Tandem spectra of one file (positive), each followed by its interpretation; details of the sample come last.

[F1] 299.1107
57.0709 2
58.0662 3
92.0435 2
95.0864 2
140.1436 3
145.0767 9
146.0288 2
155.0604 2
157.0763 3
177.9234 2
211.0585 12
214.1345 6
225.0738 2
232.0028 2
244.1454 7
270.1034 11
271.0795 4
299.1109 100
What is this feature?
Likely Triethyl citrate, CCOC(=O)CC(O)(CC(=O)OCC)C(=O)OCC (C12H20O7, [M+Na]+). Elutes at 10.9 min.

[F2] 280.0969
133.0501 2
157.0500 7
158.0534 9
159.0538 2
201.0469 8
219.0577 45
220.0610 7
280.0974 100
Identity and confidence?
Ion formula probably C18H16OP+. What was isolated is the M+1 isotope of that ion. Elutes at 10.9 min.

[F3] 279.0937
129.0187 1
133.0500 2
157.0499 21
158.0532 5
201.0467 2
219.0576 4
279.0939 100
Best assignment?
Ion formula probably C18H16OP+. Elutes at 11.0 min.

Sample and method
Organism: Homo sapiens
MS platform: Q Exactive
Study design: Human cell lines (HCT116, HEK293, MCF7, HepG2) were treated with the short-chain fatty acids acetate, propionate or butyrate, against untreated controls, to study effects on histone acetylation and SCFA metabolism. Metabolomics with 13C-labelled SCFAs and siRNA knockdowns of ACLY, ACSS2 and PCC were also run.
Treatment: Acetate
Time: 24 h
Material: cultured cells
Study: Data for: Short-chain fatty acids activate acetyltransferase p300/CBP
